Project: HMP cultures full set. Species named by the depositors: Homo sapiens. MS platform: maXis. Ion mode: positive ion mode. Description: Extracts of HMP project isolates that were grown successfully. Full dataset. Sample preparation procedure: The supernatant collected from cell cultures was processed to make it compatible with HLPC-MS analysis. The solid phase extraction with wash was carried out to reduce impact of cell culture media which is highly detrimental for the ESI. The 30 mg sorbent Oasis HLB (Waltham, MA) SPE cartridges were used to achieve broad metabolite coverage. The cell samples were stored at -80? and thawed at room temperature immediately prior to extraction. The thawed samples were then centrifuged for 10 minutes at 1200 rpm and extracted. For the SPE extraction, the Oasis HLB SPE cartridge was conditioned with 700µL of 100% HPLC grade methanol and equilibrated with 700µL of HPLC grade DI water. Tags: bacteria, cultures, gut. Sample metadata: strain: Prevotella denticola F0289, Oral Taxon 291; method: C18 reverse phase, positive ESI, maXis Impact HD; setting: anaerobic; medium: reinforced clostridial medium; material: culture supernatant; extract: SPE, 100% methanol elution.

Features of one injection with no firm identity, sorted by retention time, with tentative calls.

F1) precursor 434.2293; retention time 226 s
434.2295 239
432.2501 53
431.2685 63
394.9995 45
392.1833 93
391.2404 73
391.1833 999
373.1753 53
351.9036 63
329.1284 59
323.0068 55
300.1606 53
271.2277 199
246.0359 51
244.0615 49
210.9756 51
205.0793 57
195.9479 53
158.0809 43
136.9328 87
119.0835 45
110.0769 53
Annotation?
Probably LPE 13:0, C18H38NO7P, as [M+Na]+.
Peak formulas, by exact mass: 434.2295 C18H38NNaO7P+ (precursor) | 391.1833 C16H33NaO7P+ (C2H5N lost) | 373.1753 C16H31NaO6P+ (C2H7NO lost) | 271.2277 C16H31O3+ | 158.0809 C7H12NO3+

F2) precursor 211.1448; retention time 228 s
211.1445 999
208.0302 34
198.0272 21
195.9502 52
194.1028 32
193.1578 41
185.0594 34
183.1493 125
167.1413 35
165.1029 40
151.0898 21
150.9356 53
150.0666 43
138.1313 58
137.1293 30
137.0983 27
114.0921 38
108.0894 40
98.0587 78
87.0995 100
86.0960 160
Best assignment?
[M+H]+ of C11H18N2O2; a weak lead is Cyclo(proline-leucine), CC(C)CC1NC(=O)C2CCCN2C1=O or something close to it.

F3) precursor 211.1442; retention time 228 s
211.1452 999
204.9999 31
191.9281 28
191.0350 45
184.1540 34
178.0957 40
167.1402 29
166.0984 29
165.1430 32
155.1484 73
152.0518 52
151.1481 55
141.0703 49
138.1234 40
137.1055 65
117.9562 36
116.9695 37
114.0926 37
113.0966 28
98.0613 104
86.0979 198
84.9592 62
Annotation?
The ion is C11H19N2O2+. This scan alone may not settle the call.

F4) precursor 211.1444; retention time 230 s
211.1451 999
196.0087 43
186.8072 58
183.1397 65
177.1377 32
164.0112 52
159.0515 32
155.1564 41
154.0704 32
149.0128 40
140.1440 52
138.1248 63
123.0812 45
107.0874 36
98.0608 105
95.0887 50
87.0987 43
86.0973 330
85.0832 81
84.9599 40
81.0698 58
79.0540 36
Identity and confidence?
Ion C11H19N2O2+, likely [M+H]+ of C11H18N2O2; structure open. Likely class: Carboxylic acids and derivatives.
Peak formulas, by exact mass: 211.1451 C11H19N2O2+ (precursor) | 140.1440 C9H18N+ (C2HNO2 lost) | 123.0812 C8H11O+ (C3H8N2O lost) | 98.0608 C5H8NO+ | 86.0973 C5H12N+ | 81.0698 C6H9+ | 79.0540 C6H7+
Ranked candidates for C11H18N2O2 [M+H]+: Cyclo(proline-leucine), CC(C)CC1NC(=O)C2CCCN2C1=O (0.16) | other (0.84)

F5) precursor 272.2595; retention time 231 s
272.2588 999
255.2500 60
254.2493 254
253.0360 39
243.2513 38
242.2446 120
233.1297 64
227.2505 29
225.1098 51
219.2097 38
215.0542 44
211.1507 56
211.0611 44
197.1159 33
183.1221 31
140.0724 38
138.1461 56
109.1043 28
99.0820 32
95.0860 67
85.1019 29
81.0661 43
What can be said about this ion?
The ion is C16H34NO2+.

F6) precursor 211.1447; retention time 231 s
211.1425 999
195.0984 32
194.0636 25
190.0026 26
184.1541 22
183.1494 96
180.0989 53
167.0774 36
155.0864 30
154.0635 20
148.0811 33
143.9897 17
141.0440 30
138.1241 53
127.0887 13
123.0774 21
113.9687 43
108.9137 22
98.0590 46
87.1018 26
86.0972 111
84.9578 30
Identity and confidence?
Ion C11H19N2O2+, likely [M+H]+ of C11H18N2O2; structure open.

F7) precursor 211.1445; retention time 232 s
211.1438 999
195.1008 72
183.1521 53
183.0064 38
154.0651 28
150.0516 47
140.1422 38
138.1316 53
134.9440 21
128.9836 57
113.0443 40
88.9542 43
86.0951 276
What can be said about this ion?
Ion C11H19N2O2+, likely [M+H]+ of C11H18N2O2; structure open.

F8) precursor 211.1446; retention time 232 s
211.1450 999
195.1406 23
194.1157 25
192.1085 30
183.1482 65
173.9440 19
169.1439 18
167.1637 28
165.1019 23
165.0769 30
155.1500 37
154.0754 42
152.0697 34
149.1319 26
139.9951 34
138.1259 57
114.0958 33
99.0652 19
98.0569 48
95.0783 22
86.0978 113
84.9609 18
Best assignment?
The ion is C11H19N2O2+.

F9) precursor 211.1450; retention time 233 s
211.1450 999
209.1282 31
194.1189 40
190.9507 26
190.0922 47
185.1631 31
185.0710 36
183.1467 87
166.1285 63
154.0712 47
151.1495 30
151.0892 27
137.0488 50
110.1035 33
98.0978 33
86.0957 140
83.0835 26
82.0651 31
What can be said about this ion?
Ion C11H19N2O2+, likely [M+H]+ of C11H18N2O2; structure open.

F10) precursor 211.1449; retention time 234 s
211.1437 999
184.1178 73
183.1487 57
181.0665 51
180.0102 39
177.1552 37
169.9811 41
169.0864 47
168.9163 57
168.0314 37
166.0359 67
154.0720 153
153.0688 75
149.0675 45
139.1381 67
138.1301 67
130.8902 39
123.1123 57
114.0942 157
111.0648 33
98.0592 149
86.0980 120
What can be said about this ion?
Tentative composition C11H19N2O2+.

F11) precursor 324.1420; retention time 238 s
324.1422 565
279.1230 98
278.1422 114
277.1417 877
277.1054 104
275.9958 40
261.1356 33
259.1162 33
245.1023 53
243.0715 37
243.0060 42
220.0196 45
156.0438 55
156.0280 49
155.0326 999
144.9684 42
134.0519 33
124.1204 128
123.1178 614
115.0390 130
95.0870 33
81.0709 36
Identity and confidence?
Ion C14H23NNaO6+, likely [M+Na]+ of C14H23NO6; structure open.

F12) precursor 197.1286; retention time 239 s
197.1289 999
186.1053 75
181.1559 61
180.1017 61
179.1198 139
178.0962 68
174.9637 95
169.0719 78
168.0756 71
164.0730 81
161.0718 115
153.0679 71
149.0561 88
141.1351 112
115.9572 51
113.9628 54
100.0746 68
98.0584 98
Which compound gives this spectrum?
Ion C10H17N2O2+, likely [M+H]+ of C10H16N2O2; structure open.

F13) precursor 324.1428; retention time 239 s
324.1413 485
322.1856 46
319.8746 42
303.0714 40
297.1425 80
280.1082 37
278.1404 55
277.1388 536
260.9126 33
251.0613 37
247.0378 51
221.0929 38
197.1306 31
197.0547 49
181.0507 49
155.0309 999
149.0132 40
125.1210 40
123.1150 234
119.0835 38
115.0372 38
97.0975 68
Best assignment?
Ion C14H23NNaO6+, likely [M+Na]+ of C14H23NO6; structure open. This scan alone may not settle the call.
Peak formulas, by exact mass: 324.1413 C14H23NNaO6+ (precursor) | 155.0309 C5H8NaO4+

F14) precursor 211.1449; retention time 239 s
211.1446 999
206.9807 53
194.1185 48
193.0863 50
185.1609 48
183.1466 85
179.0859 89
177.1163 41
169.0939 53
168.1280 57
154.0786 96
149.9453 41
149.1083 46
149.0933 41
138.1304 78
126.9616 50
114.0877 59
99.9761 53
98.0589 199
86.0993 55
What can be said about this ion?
[M+H]+ of C11H18N2O2; a weak lead is Cyclo(proline-leucine), CC(C)CC1NC(=O)C2CCCN2C1=O or something close to it.

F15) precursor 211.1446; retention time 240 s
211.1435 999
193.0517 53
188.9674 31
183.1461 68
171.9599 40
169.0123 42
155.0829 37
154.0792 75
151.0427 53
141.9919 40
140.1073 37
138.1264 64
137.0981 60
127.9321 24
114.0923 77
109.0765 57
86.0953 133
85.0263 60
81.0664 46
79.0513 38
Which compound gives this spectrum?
Ion C11H19N2O2+, likely [M+H]+ of C11H18N2O2; structure open.

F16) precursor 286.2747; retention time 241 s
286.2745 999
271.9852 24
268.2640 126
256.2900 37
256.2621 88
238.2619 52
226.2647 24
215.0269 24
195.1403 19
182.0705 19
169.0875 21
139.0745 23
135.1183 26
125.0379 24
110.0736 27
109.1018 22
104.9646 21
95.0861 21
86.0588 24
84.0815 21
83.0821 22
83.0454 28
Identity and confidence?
Ion C17H36NO2+, likely [M+H]+ of C17H35NO2; structure open.

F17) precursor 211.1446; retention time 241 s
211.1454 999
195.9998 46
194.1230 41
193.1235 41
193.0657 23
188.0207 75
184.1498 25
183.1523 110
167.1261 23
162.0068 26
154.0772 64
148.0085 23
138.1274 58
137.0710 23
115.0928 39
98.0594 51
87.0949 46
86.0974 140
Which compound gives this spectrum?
Small ions: 138.1274 C9H16N+, 86.0974 C5H12N+. Possible markers: 86.0974 (leucine or isoleucine immonium).

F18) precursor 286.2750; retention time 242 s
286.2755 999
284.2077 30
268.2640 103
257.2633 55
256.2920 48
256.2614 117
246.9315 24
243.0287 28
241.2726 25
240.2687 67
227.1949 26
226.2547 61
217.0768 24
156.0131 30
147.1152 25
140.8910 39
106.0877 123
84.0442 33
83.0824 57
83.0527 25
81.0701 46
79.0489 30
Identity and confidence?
Tentative composition C17H36NO2+.

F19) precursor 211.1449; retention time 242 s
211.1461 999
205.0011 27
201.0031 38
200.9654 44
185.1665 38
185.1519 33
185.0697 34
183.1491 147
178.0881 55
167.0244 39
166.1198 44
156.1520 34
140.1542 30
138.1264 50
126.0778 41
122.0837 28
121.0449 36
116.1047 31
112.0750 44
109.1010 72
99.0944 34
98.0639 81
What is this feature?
Precursor loses CO to 183.1491. Small ions: 109.1010 C8H13+.

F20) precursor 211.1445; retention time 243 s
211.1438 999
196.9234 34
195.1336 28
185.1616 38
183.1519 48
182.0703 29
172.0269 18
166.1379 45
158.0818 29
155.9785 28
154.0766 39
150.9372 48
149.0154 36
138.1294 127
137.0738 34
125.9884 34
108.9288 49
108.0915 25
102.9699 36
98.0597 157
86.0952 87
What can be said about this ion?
[M+H]+ of C11H18N2O2; a weak lead is Cyclo(proline-leucine), CC(C)CC1NC(=O)C2CCCN2C1=O or something close to it.

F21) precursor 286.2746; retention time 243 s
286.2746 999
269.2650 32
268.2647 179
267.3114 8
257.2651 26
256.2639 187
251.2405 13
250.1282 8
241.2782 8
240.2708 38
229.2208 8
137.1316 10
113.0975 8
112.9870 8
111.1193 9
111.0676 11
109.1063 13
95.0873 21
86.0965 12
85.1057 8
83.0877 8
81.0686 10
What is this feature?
The ion is C17H36NO2+. This scan alone may not settle the call.
Peak formulas, by exact mass: 286.2746 C17H36NO2+ (precursor) | 268.2647 C17H34NO+ (H2O lost) | 256.2639 C16H34NO+ (CH2O lost) | 137.1316 C10H17+ | 86.0965 C5H12N+ | 81.0686 C6H9+

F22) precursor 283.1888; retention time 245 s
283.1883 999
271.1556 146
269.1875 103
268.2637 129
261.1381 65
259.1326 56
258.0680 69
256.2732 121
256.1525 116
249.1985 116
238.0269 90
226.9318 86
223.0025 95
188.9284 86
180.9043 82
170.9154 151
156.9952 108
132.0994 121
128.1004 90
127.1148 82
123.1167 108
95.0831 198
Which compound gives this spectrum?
Tentative composition C14H28NaO4+. Another ion of the same compound would help confirm this.
